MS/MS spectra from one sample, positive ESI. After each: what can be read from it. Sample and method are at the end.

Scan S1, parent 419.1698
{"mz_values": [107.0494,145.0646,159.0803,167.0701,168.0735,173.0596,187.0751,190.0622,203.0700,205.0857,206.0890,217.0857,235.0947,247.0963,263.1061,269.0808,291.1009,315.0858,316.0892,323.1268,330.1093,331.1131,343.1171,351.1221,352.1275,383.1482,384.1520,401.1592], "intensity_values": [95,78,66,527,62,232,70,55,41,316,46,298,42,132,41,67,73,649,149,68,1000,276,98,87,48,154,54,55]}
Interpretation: [M+H]+ of C22H26O8; probably syringaresinol, COc1cc(C2OCC3C(c4cc(OC)c(O)c(OC)c4)OCC23)cc(OC)c1O or a near isomer. RT 2.7 min.
Chance of each structure for C22H26O8 [M+H]+: 0.43 syringaresinol, COc1cc(C2OCC3C(c4cc(OC)c(O)c(OC)c4)OCC23)cc(OC)c1O; 0.57 something else
Peak assignments: 401.1592 C22H25O7+ (H2O lost); 383.1482 C22H23O6+ (2 H2O lost); 351.1221 C21H19O5+ (CH8O3 lost); 343.1171 C19H19O6+ (C3H8O2 lost); 330.1093 C18H18O6+•; 323.1268 C20H19O4+ (C2H8O4 lost); 315.0858 C17H15O6+; 291.1009 C19H15O3+; 269.0808 C16H13O4+; 247.0963 C14H15O4+; 217.0857 C13H13O3+; 205.0857 C12H13O3+; 203.0700 C12H11O3+; 187.0751 C12H11O2+; 173.0596 C11H9O2+; 167.0701 C9H11O3+; 159.0803 C11H11O+; 145.0646 C10H9O+; 107.0494 C7H7O+

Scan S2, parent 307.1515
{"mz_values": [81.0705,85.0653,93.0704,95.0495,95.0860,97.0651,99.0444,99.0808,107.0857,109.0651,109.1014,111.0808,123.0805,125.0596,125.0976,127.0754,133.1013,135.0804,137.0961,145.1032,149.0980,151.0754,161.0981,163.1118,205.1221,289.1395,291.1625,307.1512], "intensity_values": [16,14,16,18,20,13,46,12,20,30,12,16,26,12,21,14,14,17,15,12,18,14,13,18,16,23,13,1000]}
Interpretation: C15H24NaO5+; most likely C15H24O5 as [M+Na]+. No structure assigned. RT 2.7 min.
Peak assignments: 307.1512 precursor; 205.1221 C13H17O2+; 163.1118 C11H15O+; 151.0754 C9H11O2+; 137.0961 C9H13O+; 135.0804 C9H11O+; 133.1013 C10H13+; 127.0754 C7H11O2+; 125.0596 C7H9O2+; 123.0805 C8H11O+; 111.0808 C7H11O+; 109.1014 C8H13+; 109.0651 C7H9O+; 107.0857 C8H11+; 99.0808 C6H11O+; 99.0444 C5H7O2+; 97.0651 C6H9O+; 95.0860 C7H11+; 95.0495 C6H7O+; 93.0704 C7H9+; 85.0653 C5H9O+; 81.0705 C6H9+

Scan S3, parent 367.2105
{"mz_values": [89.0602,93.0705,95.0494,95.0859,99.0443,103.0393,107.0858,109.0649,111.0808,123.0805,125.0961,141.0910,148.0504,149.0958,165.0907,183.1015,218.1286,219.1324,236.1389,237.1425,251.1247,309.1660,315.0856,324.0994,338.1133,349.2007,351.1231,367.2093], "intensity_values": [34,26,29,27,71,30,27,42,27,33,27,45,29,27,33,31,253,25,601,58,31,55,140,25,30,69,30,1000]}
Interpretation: Best ion formula, uncertain: C18H32NaO6+. This scan alone may not settle the call. RT 2.7 min.
Chance of each structure for C18H32O6 [M+Na]+: 0.09 delta14-9-PhytoF, CCC(O)C=CC(O)C1CC(O)C(CCCCCCCC(=O)O)O1; 0.04 delta10-13-PhytoF, CCC1OC(C(O)C=CC(O)CCCCCCCC(=O)O)CC1O; 0.04 delta14-10-PhytoF, CCC(O)C=CC1OC(C(O)CCCCCCCC(=O)O)CC1O; 0.04 FA 18:2+4O, CCC(O)C1CC(O)C(C=CC(O)CCCCCCCC(=O)O)O1; 0.03 CCC(O)C1CC(O)C(CC=CCC(O)CCCCCC(=O)O)O1; 0.76 something else
Peak assignments: 367.2093 precursor; 309.1660 C15H26NaO5+ (C3H6O lost); 251.1247 C12H20NaO4+; 183.1015 C10H15O3+; 165.0907 C10H13O2+; 149.0958 C10H13O+; 141.0910 C8H13O2+; 125.0961 C8H13O+; 123.0805 C8H11O+; 111.0808 C7H11O+; 109.0649 C7H9O+; 107.0858 C8H11+; 103.0393 C4H7O3+; 99.0443 C5H7O2+; 95.0859 C7H11+; 95.0494 C6H7O+; 93.0705 C7H9+; 89.0602 C4H9O2+

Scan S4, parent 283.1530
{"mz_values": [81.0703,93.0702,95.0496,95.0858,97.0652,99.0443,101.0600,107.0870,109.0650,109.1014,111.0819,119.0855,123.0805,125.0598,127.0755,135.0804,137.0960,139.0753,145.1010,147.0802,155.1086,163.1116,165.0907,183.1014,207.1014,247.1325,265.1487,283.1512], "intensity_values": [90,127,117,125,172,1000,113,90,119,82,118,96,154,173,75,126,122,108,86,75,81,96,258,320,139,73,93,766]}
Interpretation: Mass differences fit C6H10O4 to 137.0960. Ranked ion formulas (unconfirmed): C15H23O5+ (score 0.52, explains 92%). If C15H23O5+: fragments: 247.1325 C15H19O3+, 207.1014 C12H15O3+, 183.1014 C10H15O3+, 165.0907 C10H13O2+, 163.1116 C11H15O+, 147.0802 C10H11O+, 145.1010 C11H13+, 139.0753 C8H11O2+, 137.0960 C9H13O+, 135.0804 C9H11O+, 127.0755 C7H11O2+, 125.0598 C7H9O2+, 123.0805 C8H11O+, 119.0855 C9H11+, 109.1014 C8H13+, 109.0650 C7H9O+, 101.0600 C5H9O2+, 99.0443 C5H7O2+, 97.0652 C6H9O+, 95.0858 C7H11+, 95.0496 C6H7O+, 93.0702 C7H9+, 81.0703 C6H9+. RT 2.7 min.

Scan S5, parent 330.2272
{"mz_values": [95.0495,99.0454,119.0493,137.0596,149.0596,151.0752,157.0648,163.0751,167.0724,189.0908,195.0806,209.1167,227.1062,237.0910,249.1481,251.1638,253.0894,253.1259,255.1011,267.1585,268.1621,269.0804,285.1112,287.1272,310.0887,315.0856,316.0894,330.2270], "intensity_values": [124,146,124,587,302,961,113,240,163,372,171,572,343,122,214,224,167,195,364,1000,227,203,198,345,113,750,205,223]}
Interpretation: C17H32NO5+; most likely C17H28O5 as [M+NH4]+. No structure assigned. RT 2.8 min.

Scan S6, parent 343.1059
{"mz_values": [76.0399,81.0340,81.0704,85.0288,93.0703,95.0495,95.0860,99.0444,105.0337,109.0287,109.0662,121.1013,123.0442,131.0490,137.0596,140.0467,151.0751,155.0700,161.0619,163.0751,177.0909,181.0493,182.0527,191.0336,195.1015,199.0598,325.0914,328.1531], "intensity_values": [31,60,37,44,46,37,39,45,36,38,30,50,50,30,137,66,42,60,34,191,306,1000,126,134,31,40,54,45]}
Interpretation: Fragments with one fitting formula: 123.0442 C7H7O2+, 81.0340 C5H5O+. Ranked ion formulas (unconfirmed): C14H20N2O6P+ (score 0.37, explains 93%); C12H23O9S+ (score 0.32, explains 87%). RT 2.8 min.

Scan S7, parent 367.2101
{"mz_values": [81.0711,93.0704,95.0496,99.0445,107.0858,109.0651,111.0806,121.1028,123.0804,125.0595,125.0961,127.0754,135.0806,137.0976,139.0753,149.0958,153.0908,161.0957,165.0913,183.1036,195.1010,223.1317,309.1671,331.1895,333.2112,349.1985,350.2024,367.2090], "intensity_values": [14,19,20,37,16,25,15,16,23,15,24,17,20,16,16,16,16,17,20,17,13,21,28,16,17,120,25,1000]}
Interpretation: C18H32NaO6+; most likely C18H32O6 as [M+Na]+. No structure assigned. This scan alone may not settle the call. RT 2.8 min.
Chance of each structure for C18H32O6 [M+Na]+: 0.07 delta14-9-PhytoF, CCC(O)C=CC(O)C1CC(O)C(CCCCCCCC(=O)O)O1; 0.04 delta10-13-PhytoF, CCC1OC(C(O)C=CC(O)CCCCCCCC(=O)O)CC1O; 0.03 FA 18:2+4O, CCC(O)C1CC(O)C(C=CC(O)CCCCCCCC(=O)O)O1; 0.03 delta14-10-PhytoF, CCC(O)C=CC1OC(C(O)CCCCCCCC(=O)O)CC1O; 0.83 something else
Peak assignments: 367.2090 precursor; 349.1985 C18H30NaO5+ (H2O lost); 309.1671 C15H26NaO5+ (C3H6O lost); 223.1317 C11H20NaO3+; 195.1010 C11H15O3+; 165.0913 C10H13O2+; 161.0957 C11H13O+; 153.0908 C9H13O2+; 149.0958 C10H13O+; 139.0753 C8H11O2+; 135.0806 C9H11O+; 127.0754 C7H11O2+; 125.0961 C8H13O+; 125.0595 C7H9O2+; 123.0804 C8H11O+; 111.0806 C7H11O+; 109.0651 C7H9O+; 107.0858 C8H11+; 99.0445 C5H7O2+; 95.0496 C6H7O+; 93.0704 C7H9+

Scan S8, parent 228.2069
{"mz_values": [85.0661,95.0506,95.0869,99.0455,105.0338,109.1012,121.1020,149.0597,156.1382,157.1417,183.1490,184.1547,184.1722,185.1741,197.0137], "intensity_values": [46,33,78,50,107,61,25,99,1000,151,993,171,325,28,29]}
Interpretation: Best ion formula, uncertain: C12H26N3O+. This scan alone may not settle the call. RT 2.9 min.
Peak assignments: 183.1490 C10H19N2O+ (C2H7N lost); 156.1382 C9H18NO+ (C3H8N2 lost); 109.1012 C8H13+; 105.0338 C7H5O+

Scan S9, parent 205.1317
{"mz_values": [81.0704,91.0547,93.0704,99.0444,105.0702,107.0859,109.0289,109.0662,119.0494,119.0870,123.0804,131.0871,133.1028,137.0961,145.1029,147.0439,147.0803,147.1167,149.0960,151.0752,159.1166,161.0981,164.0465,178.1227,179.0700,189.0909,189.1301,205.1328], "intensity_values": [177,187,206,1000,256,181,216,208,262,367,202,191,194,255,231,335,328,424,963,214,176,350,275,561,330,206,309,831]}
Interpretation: Best ion formula, uncertain: C10H18N2NaO+. This scan alone may not settle the call. Some main peaks are unassigned, so the spectrum may be mixed. RT 3.0 min.

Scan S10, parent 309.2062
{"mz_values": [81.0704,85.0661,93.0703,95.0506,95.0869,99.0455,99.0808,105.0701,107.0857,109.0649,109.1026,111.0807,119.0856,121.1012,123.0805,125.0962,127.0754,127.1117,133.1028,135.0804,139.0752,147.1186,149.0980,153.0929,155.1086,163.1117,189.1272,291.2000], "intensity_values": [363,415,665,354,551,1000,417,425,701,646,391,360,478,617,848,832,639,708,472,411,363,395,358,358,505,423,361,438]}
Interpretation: Ion formula C18H29O4+; adduct and structure open. RT 3.0 min.
Peak assignments: 189.1272 C13H17O+; 163.1117 C11H15O+; 139.0752 C8H11O2+; 135.0804 C9H11O+; 127.1117 C8H15O+; 127.0754 C7H11O2+; 125.0962 C8H13O+; 123.0805 C8H11O+; 121.1012 C9H13+; 119.0856 C9H11+; 111.0807 C7H11O+; 109.0649 C7H9O+; 107.0857 C8H11+; 105.0701 C8H9+; 99.0808 C6H11O+; 93.0703 C7H9+; 81.0704 C6H9+

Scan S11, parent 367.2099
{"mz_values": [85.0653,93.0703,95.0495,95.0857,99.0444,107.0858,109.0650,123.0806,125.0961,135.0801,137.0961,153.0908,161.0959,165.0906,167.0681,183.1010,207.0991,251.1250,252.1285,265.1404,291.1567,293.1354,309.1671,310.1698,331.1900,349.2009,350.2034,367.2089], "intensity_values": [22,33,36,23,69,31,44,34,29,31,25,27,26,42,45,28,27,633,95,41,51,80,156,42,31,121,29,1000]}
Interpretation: Best ion formula, uncertain: C18H32NaO6+. Another ion of the same compound would help confirm this. RT 3.0 min.
Peak assignments: 367.2089 precursor; 309.1671 C15H26NaO5+ (C3H6O lost); 293.1354 C14H22NaO5+ (C4H10O lost); 291.1567 C15H24NaO4+ (C3H8O2 lost); 265.1404 C13H22NaO4+; 251.1250 C12H20NaO4+; 207.0991 C10H16NaO3+; 183.1010 C10H15O3+; 167.0681 C7H12NaO3+; 165.0906 C10H13O2+; 161.0959 C11H13O+; 153.0908 C9H13O2+; 135.0801 C9H11O+; 125.0961 C8H13O+; 123.0806 C8H11O+; 109.0650 C7H9O+; 107.0858 C8H11+; 99.0444 C5H7O2+; 95.0495 C6H7O+; 93.0703 C7H9+

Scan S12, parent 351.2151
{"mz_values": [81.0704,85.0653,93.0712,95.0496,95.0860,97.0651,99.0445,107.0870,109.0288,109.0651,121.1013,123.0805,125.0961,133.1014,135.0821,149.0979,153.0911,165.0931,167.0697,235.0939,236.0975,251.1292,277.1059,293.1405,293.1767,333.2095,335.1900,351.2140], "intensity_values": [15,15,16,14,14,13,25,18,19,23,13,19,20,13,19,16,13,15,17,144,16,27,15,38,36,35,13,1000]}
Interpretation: Fragments with one fitting formula: 133.1014 C10H13+, 125.0961 C8H13O+, 123.0805 C8H11O+, 121.1013 C9H13+, 109.0651 C7H9O+, 109.0288 C6H5O2+, 99.0445 C5H7O2+, 97.0651 C6H9O+, 95.0860 C7H11+, 95.0496 C6H7O+, 85.0653 C5H9O+, 81.0704 C6H9+. RT 3.1 min.

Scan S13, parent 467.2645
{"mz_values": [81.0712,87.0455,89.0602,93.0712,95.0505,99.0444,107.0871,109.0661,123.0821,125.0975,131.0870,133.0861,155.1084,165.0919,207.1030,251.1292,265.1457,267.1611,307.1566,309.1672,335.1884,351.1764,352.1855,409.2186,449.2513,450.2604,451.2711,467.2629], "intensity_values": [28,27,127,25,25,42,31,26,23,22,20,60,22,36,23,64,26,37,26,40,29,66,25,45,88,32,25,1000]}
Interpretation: Fragments with one fitting formula: 165.0919 C10H13O2+, 133.0861 C6H13O3+, 99.0444 C5H7O2+, 89.0602 C4H9O2+. RT 3.1 min.

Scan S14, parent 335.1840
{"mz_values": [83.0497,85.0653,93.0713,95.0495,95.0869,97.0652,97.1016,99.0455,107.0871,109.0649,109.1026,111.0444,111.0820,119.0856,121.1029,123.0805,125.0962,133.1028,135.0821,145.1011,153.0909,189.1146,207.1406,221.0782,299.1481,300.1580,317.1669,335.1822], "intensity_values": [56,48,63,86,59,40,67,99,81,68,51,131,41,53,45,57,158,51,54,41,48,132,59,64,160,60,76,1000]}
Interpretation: Best ion formula, uncertain: C17H28NaO5+. This spectrum alone may not be enough to confirm it. RT 3.1 min.

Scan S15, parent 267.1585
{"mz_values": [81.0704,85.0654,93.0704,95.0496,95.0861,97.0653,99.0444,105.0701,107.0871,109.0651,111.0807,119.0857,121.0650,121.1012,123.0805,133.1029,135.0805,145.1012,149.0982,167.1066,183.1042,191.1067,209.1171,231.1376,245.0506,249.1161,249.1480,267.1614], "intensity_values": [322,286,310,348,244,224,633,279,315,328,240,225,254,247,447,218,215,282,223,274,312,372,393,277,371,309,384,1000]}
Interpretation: Mass differences fit H2O to 249.1480, 2 H2O to 231.1376, C6H10O4 to 121.1012. Ranked ion formulas (unconfirmed): C15H23O4+ (score 0.87, explains 80%). If C15H23O4+: main product ions: 249.1480 C15H21O3+, 231.1376 C15H19O2+, 209.1171 C12H17O3+, 191.1067 C12H15O2+, 167.1066 C10H15O2+, 145.1012 C11H13+, 135.0805 C9H11O+, 123.0805 C8H11O+, 121.1012 C9H13+, 121.0650 C8H9O+, 119.0857 C9H11+, 111.0807 C7H11O+, 109.0651 C7H9O+, 105.0701 C8H9+, 99.0444 C5H7O2+, 97.0653 C6H9O+, 95.0861 C7H11+, 95.0496 C6H7O+, 93.0704 C7H9+, 85.0654 C5H9O+, 81.0704 C6H9+. RT 3.1 min.

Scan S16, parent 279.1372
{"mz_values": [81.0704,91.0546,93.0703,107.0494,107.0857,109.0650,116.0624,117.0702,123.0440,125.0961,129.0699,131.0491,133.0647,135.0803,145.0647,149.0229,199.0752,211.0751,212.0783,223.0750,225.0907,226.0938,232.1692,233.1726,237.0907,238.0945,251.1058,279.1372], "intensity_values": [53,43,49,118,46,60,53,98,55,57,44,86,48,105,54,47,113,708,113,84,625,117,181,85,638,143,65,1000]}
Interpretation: Tentatively Oc1ccc2cc1Oc1ccc(cc1)CCC=CC=CC2 or a related isomer (C19H18O2, [M+H]+). RT 3.1 min.
Chance of each structure for C19H18O2 [M+H]+: 0.41 Oc1ccc2cc1Oc1ccc(cc1)CCC=CC=CC2; 0.03 Oc1ccc2cc1-c1cc(ccc1O)CCC=CC=CC2; 0.56 something else
Peak assignments: 279.1372 precursor; 251.1058 C17H15O2+ (C2H4 lost); 237.0907 C16H13O2+ (C3H6 lost); 225.0907 C15H13O2+ (C4H6 lost); 223.0750 C15H11O2+ (C4H8 lost); 211.0751 C14H11O2+ (C5H8 lost); 199.0752 C13H11O2+ (C6H8 lost); 145.0647 C10H9O+; 135.0803 C9H11O+; 133.0647 C9H9O+; 131.0491 C9H7O+; 129.0699 C10H9+; 125.0961 C8H13O+; 123.0440 C7H7O2+; 117.0702 C9H9+; 109.0650 C7H9O+; 107.0857 C8H11+; 107.0494 C7H7O+; 93.0703 C7H9+; 91.0546 C7H7+; 81.0704 C6H9+

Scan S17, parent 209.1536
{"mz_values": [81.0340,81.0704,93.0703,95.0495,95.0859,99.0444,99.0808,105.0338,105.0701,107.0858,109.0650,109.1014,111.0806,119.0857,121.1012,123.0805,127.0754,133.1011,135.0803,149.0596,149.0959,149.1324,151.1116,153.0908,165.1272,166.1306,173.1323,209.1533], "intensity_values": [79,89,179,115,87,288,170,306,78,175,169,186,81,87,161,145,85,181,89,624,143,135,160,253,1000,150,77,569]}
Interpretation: C13H21O2+; most likely C13H20O2 as [M+H]+. No structure assigned. RT 3.1 min.
Peak assignments: 209.1533 precursor; 173.1323 C13H17+ (2 H2O lost); 165.1272 C11H17O+ (C2H4O lost); 153.0908 C9H13O2+ (C4H8 lost); 151.1116 C10H15O+ (C3H6O lost); 149.1324 C11H17+ (C2H4O2 lost); 149.0959 C10H13O+ (C3H8O lost); 135.0803 C9H11O+ (C4H10O lost); 133.1011 C10H13+ (C3H8O2 lost); 127.0754 C7H11O2+ (C6H10 lost); 123.0805 C8H11O+ (C5H10O lost); 121.1012 C9H13+ (C4H8O2 lost); 119.0857 C9H11+ (C4H10O2 lost); 111.0806 C7H11O+ (C6H10O lost); 109.1014 C8H13+; 109.0650 C7H9O+; 107.0858 C8H11+; 105.0701 C8H9+; 105.0338 C7H5O+; 99.0808 C6H11O+; 99.0444 C5H7O2+; 95.0859 C7H11+; 95.0495 C6H7O+; 93.0703 C7H9+; 81.0704 C6H9+; 81.0340 C5H5O+

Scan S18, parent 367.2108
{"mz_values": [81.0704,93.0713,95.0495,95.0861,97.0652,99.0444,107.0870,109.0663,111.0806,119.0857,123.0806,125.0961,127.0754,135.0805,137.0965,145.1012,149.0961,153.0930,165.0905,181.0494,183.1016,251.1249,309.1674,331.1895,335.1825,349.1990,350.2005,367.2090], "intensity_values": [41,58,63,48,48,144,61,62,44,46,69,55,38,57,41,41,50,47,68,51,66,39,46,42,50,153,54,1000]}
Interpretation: Best ion formula, uncertain: C18H32NaO6+. RT 3.1 min.
Peak assignments: 367.2090 precursor; 349.1990 C18H30NaO5+ (H2O lost); 335.1825 C17H28NaO5+ (CH4O lost); 309.1674 C15H26NaO5+ (C3H6O lost); 251.1249 C12H20NaO4+; 183.1016 C10H15O3+; 181.0494 C9H9O4+; 165.0905 C10H13O2+; 149.0961 C10H13O+; 145.1012 C11H13+; 137.0965 C9H13O+; 135.0805 C9H11O+; 127.0754 C7H11O2+; 125.0961 C8H13O+; 123.0806 C8H11O+; 119.0857 C9H11+; 111.0806 C7H11O+; 99.0444 C5H7O2+; 97.0652 C6H9O+; 95.0861 C7H11+; 95.0495 C6H7O+; 81.0704 C6H9+

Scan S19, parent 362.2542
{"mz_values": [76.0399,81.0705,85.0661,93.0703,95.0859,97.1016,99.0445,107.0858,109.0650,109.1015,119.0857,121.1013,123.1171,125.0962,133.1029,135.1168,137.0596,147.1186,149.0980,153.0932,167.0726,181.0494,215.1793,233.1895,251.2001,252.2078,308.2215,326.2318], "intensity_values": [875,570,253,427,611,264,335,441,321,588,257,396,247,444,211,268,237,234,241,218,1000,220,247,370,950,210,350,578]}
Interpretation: C18H36NO6+; most likely C18H35NO6 as [M+H]+. No structure assigned. Class: Carboxylic acids and derivatives. This scan alone may not settle the call. RT 3.2 min.
Chance of each structure for C18H35NO6 [M+H]+: 0.13 O=C(O)CNC(=O)CCCCCCCC(O)C(O)CCCCCCO (in silico); 0.87 something else
Peak assignments: 326.2318 C18H32NO4+ (2 H2O lost); 308.2215 C18H30NO3+ (3 H2O lost); 251.2001 C16H27O2+; 233.1895 C16H25O+; 215.1793 C16H23+; 181.0494 C9H9O4+; 137.0596 C8H9O2+; 135.1168 C10H15+; 125.0962 C8H13O+; 123.1171 C9H15+; 121.1013 C9H13+; 119.0857 C9H11+; 109.1015 C8H13+; 109.0650 C7H9O+; 107.0858 C8H11+; 99.0445 C5H7O2+; 97.1016 C7H13+; 95.0859 C7H11+; 93.0703 C7H9+; 81.0705 C6H9+; 76.0399 C2H6NO2+

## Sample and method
Species: Homo sapiens
Mass spectrometer: Q Exactive
Preparation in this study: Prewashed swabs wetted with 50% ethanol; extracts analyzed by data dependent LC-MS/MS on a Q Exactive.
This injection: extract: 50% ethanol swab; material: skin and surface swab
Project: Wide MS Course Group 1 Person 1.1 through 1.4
